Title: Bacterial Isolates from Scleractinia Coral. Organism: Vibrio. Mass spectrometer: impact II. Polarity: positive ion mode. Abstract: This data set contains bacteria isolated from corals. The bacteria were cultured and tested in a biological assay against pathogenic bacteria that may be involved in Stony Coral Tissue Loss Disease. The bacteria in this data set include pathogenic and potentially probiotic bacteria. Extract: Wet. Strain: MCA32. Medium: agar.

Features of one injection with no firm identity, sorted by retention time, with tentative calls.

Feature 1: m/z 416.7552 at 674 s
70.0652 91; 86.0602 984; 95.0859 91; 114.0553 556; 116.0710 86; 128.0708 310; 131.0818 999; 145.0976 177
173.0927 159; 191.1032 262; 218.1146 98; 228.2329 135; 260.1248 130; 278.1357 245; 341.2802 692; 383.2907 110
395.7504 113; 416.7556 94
By mass alone: 145.0976 C6H13N2O2+, 131.0818 C5H11N2O2+, 128.0708 C6H10NO2+, 116.0710 C5H10NO2+, 114.0553 C5H8NO2+, 95.0859 C7H11+, 86.0602 C4H8NO+, 70.0652 C4H8N+. No formula scored well. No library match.

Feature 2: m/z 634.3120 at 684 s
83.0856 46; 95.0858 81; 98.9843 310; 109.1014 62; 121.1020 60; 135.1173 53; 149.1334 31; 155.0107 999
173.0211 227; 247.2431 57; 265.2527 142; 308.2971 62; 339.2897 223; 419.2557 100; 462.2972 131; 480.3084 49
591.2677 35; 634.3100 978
By mass alone: 135.1173 C10H15+, 109.1014 C8H13+, 95.0858 C7H11+. Candidate ion formulas, none certain: C33H49NO9P+ 0.10. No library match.

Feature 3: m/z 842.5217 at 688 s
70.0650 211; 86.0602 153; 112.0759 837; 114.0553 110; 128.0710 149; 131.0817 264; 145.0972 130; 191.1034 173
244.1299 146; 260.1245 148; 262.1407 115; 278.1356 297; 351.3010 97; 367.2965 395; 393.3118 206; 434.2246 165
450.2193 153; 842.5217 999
By mass alone: 145.0972 C6H13N2O2+, 131.0817 C5H11N2O2+, 128.0710 C6H10NO2+, 114.0553 C5H8NO2+, 112.0759 C6H10NO+, 86.0602 C4H8NO+, 70.0650 C4H8N+. Often a marker: 70.0650 (proline immonium); isomers are possible. No formula scored well. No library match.

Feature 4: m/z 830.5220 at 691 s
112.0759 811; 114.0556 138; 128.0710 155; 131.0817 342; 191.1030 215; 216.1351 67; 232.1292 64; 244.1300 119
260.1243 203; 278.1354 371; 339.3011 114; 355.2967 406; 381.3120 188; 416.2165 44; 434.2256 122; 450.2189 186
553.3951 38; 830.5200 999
Best ion formula, uncertain: C39H72N7O12+.
Fragment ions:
- 112.0759 C6H10NO+
- 114.0556 C5H8NO2+
- 128.0710 C6H10NO2+
- 131.0817 C5H11N2O2+
- 216.1351 C9H18N3O3+
- 232.1292 C9H18N3O4+
- 260.1243 C10H18N3O5+
- 339.3011 C20H39N2O2+
- 355.2967 C20H39N2O3+
- 381.3120 C22H41N2O3+
- 830.5200 precursor

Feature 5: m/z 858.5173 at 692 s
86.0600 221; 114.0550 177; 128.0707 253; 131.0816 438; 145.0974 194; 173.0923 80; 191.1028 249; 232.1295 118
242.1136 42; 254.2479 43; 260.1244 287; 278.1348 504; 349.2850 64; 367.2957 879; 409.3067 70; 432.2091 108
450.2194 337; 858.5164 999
C40H72N7O13+; most likely C40H71N7O13 as [M+H]+. No structure assigned. Likely class: Carboxylic acids and derivatives.
Chance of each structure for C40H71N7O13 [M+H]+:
- 0.21 CCCCCCC=CCCCCCCCC(=O)NC(CCCN(O)C(C)=O)C(=O)NC(CCCN(O)C(C)=O)C(=O)NC(CO)C(=O)NC(CCCN(O)C(C)=O)C(=O)O (in silico)
- 0.79 none of these
Fragment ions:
- 86.0600 C4H8NO+
- 114.0550 C5H8NO2+
- 128.0707 C6H10NO2+
- 131.0816 C5H11N2O2+
- 145.0974 C6H13N2O2+
- 173.0923 C7H13N2O3+
- 191.1028 C7H15N2O4+
- 232.1295 C9H18N3O4+
- 242.1136 C10H16N3O4+
- 254.2479 C16H32NO+
- 278.1348 C10H20N3O6+
- 349.2850 C21H37N2O2+
- 367.2957 C21H39N2O3+
- 858.5164 precursor

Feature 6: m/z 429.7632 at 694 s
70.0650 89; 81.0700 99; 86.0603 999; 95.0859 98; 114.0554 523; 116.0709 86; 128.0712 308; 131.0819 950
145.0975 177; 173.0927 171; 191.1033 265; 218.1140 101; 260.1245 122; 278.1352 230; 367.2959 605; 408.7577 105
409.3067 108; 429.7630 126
By mass alone: 145.0975 C6H13N2O2+, 131.0819 C5H11N2O2+, 128.0712 C6H10NO2+, 116.0709 C5H10NO2+, 114.0554 C5H8NO2+, 95.0859 C7H11+, 86.0603 C4H8NO+, 81.0700 C6H9+, 70.0650 C4H8N+. No formula scored well. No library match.

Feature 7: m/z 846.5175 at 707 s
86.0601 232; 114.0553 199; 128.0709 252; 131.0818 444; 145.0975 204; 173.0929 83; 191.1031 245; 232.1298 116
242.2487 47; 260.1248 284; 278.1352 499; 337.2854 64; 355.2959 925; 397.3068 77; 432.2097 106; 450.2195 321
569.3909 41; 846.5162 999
C39H72N7O13+; most likely C39H71N7O13 as [M+H]+. No structure assigned.
Chance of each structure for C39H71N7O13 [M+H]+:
- 0.11 CCCCCCCCCCCCCCC(=O)NC(CCCN(O)C(C)=O)C(=O)NC(CCCN(O)C(C)=O)C(=O)NC(CO)C(=O)NC(CCCN(O)C(C)=O)C(=O)O (in silico)
- 0.06 CC(=O)N(O)CCCC(NC(=O)C(CO)NC(=O)C(CCCN(O)C(C)=O)NC(=O)C(CCCN(O)C(C)=O)NC(=O)CCCCCCCCCCCC(C)C)C(=O)O (in silico)
- 0.03 CCC(C)CCCCCCCCCCC(=O)NC(CCCN(O)C(C)=O)C(=O)NC(CCCN(O)C(C)=O)C(=O)NC(CO)C(=O)NC(CCCN(O)C(C)=O)C(=O)O (in silico)
- 0.80 none of these
Fragment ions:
- 86.0601 C4H8NO+
- 114.0553 C5H8NO2+
- 128.0709 C6H10NO2+
- 131.0818 C5H11N2O2+
- 145.0975 C6H13N2O2+
- 173.0929 C7H13N2O3+
- 242.2487 C15H32NO+
- 337.2854 C20H37N2O2+
- 355.2959 C20H39N2O3+
- 432.2097 C17H30N5O8+
- 846.5162 precursor

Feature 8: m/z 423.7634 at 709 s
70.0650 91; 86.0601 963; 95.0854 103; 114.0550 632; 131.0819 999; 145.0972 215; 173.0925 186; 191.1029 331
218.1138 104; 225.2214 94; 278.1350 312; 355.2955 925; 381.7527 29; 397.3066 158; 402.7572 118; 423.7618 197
By mass alone: 173.0925 C7H13N2O3+, 145.0972 C6H13N2O2+, 131.0819 C5H11N2O2+, 114.0550 C5H8NO2+, 95.0854 C7H11+, 86.0601 C4H8NO+, 70.0650 C4H8N+. No formula scored well. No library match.

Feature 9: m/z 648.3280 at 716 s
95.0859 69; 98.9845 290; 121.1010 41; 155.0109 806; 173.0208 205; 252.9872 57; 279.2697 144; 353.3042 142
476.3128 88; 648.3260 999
By mass alone: 121.1010 C9H13+, 95.0859 C7H11+. No formula scored well. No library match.

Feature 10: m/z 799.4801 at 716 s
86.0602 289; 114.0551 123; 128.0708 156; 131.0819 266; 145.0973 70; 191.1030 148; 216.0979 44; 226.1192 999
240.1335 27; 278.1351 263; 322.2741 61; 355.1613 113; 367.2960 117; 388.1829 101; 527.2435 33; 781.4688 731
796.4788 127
Precursor loses H2O to 781.4688. By mass alone: 145.0973 C6H13N2O2+, 131.0819 C5H11N2O2+, 128.0708 C6H10NO2+, 114.0551 C5H8NO2+, 86.0602 C4H8NO+. No formula scored well. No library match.

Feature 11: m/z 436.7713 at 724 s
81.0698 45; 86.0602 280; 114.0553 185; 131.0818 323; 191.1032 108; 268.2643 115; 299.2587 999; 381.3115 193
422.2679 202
By mass alone: 131.0818 C5H11N2O2+, 114.0553 C5H8NO2+, 86.0602 C4H8NO+. No formula scored well. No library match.

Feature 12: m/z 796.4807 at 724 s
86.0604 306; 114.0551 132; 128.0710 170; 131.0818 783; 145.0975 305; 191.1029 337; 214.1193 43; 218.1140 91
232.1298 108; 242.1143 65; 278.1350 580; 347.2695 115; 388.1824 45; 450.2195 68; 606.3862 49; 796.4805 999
By mass alone: 145.0975 C6H13N2O2+, 131.0818 C5H11N2O2+, 128.0710 C6H10NO2+, 114.0551 C5H8NO2+, 86.0604 C4H8NO+. No formula scored well. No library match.

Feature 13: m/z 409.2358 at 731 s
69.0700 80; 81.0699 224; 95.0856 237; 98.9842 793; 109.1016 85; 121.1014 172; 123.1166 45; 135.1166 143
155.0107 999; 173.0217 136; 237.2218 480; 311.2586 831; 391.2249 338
A weak lead: LPA 16:1, C19H37O7P, [M+H]+.
Fragment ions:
- 69.0700 C5H9+
- 81.0699 C6H9+
- 95.0856 C7H11+
- 98.9842 H4O4P+
- 109.1016 C8H13+
- 121.1014 C9H13+
- 123.1166 C9H15+
- 135.1166 C10H15+
- 155.0107 C3H8O5P+
- 173.0217 C3H10O6P+
- 237.2218 C16H29O+
- 311.2586 C19H35O3+
- 391.2249 C19H36O6P+

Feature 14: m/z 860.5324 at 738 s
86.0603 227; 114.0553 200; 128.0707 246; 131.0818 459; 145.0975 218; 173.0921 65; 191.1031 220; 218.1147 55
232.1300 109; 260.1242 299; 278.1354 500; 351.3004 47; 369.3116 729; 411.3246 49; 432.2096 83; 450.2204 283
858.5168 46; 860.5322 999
C40H74N7O13+; most likely C40H73N7O13 as [M+H]+. No structure assigned.
Chance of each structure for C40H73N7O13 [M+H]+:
- 0.20 CCCCCCCCCCCCCCCC(=O)NC(CCCN(O)C(C)=O)C(=O)NC(CCCN(O)C(C)=O)C(=O)NC(CO)C(=O)NC(CCCN(O)C(C)=O)C(=O)O (in silico)
- 0.80 none of these
Fragment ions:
- 86.0603 C4H8NO+
- 114.0553 C5H8NO2+
- 128.0707 C6H10NO2+
- 131.0818 C5H11N2O2+
- 145.0975 C6H13N2O2+
- 173.0921 C7H13N2O3+
- 218.1147 C9H12N7+
- 260.1242 C10H18N3O5+
- 351.3004 C21H39N2O2+
- 369.3116 C21H41N2O3+
- 432.2096 C17H30N5O8+
- 860.5322 precursor

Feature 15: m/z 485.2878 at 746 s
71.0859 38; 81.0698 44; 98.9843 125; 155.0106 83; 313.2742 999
A weak lead: LPG 16:0, C22H45O9P, [M+H]+.
Fragment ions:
- 81.0698 C6H9+
- 98.9843 H4O4P+
- 155.0106 C3H8O5P+
- 313.2742 C19H37O3+

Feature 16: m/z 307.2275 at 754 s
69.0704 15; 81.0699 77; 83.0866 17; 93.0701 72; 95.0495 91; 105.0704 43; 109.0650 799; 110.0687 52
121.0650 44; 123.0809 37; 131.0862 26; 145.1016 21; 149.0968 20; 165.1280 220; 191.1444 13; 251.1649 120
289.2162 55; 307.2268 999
C19H31O3+; most likely C19H30O3 as [M+H]+. No structure assigned.
Chance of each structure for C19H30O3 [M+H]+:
- 0.20 9-(3-methyl-5-pentylfuran-2-yl)non-8-enoic acid, CCCCCc1cc(C)c(C=CCCCCCCC(=O)O)o1
- 0.80 none of these
Fragment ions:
- 81.0699 C6H9+
- 93.0701 C7H9+
- 95.0495 C6H7O+
- 105.0704 C8H9+
- 109.0650 C7H9O+
- 121.0650 C8H9O+
- 123.0809 C8H11O+
- 165.1280 C11H17O+
- 251.1649 C15H23O3+
- 289.2162 C19H29O2+
- 307.2268 precursor

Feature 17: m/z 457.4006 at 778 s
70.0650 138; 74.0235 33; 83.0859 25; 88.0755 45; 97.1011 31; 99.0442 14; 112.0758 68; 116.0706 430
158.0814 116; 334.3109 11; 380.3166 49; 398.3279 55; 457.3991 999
Precursor loses C3H9N to 398.3279. By mass alone: 158.0814 C7H12NO3+, 116.0706 C5H10NO2+, 112.0758 C6H10NO+, 97.1011 C7H13+, 88.0755 C4H10NO+, 83.0859 C6H11+, 74.0235 C2H4NO2+, 70.0650 C4H8N+. Often a marker: 70.0650 (proline immonium); isomers are possible. Candidate ion formulas, none certain: C26H53N2O4+ 0.33. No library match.

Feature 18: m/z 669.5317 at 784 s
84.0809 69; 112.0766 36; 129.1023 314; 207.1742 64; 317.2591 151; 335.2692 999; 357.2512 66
Best ion formula, uncertain: C40H69N4O4+. Likely class: Carboxylic acids and derivatives.
Fragment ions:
- 84.0809 C5H10N+
- 129.1023 C6H13N2O+
- 207.1742 C14H23O+
- 317.2591 C20H33N2O+
- 335.2692 C20H35N2O2+

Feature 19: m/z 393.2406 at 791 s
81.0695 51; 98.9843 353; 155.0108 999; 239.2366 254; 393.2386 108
Best ion formula, uncertain: C19H38O6P+.
Chance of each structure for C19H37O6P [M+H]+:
- 0.18 CPA(16:0/0:0), CCCCCCCCCCCCCCCC(=O)OCC1COP(=O)(O)O1
- 0.82 none of these
Fragment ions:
- 81.0695 C6H9+
- 98.9843 H4O4P+
- 155.0108 C3H8O5P+
- 239.2366 C16H31O+
- 393.2386 precursor

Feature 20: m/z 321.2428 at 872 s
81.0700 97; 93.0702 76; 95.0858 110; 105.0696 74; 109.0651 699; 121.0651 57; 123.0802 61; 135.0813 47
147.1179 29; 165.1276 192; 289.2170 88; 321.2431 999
C20H33O3+; most likely C20H32O3 as [M+H]+. No structure assigned.
Fragment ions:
- 81.0700 C6H9+
- 93.0702 C7H9+
- 95.0858 C7H11+
- 105.0696 C8H9+
- 109.0651 C7H9O+
- 121.0651 C8H9O+
- 123.0802 C8H11O+
- 135.0813 C9H11O+
- 165.1276 C11H17O+
- 289.2170 C19H29O2+
- 321.2431 precursor

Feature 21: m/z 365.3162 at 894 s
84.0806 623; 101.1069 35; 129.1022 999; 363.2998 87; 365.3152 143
C22H41N2O2+; most likely C22H40N2O2 as [M+H]+. No structure assigned. Likely class: Carboxylic acids and derivatives.
Chance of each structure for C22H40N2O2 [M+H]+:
- 0.17 CCCCCCCCCCCCCC=CC(=O)NC1CCCCNC1=O (in silico)
- 0.83 none of these
Fragment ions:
- 84.0806 C5H10N+
- 129.1022 C6H13N2O+
- 365.3152 precursor

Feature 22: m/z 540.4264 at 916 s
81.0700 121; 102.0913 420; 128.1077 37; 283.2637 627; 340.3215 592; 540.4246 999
C31H58NO6+; most likely C31H57NO6 as [M+H]+. No structure assigned. Likely class: Fatty Acyls. A better scan would help confirm this.
Chance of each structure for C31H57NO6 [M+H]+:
- 0.20 CCCCCCCCCCCCCCCC(=O)OCCN1C(C)(C)CC(OC(=O)CCC(=O)O)CC1(C)C (in silico)
- 0.80 none of these
Fragment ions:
- 81.0700 C6H9+
- 102.0913 C5H12NO+
- 128.1077 C7H14NO+
- 283.2637 C18H35O2+
- 340.3215 C21H42NO2+
- 540.4246 precursor

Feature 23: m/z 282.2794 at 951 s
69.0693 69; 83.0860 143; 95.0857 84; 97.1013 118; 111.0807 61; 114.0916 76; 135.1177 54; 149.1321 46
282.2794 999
C18H36NO+; most likely C18H35NO as [M+H]+. No structure assigned. Likely class: Fatty Acyls.
Fragment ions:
- 69.0693 C5H9+
- 83.0860 C6H11+
- 95.0857 C7H11+
- 97.1013 C7H13+
- 111.0807 C7H11O+
- 114.0916 C6H12NO+
- 135.1177 C10H15+
- 149.1321 C11H17+
- 282.2794 precursor

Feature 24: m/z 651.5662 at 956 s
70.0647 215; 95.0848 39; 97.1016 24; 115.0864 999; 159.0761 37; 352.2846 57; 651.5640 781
[M+H]+ of C39H74N2O5; a weak lead is CCCCCCCCC=CCCCCCCCCCCCC(=O)OC(CCCCC)CCCCCC(=O)NC(CCCN)C(=O)O or something close to it. Likely class: Carboxylic acids and derivatives.
Fragment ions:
- 70.0647 C4H8N+
- 115.0864 C5H11N2O+
- 352.2846 C21H38NO3+
- 651.5640 precursor

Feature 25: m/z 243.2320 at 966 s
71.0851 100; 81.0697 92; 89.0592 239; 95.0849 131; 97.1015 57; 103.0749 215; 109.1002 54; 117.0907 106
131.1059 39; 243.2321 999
[M+H]+ of C15H30O2; probably Pentadecanoic acid, CCCCCCCCCCCCCCC(=O)O or a near isomer. Likely class: Fatty Acyls.
Chance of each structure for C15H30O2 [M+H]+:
- 0.39 Pentadecanoic acid, CCCCCCCCCCCCCCC(=O)O
- 0.07 Methyl tetradecanoate, CCCCCCCCCCCCCC(=O)OC
- 0.54 none of these
Fragment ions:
- 71.0851 C5H11+
- 81.0697 C6H9+
- 95.0849 C7H11+
- 97.1015 C7H13+
- 103.0749 C5H11O2+
- 109.1002 C8H13+
- 117.0907 C6H13O2+
- 131.1059 C7H15O2+
- 243.2321 precursor
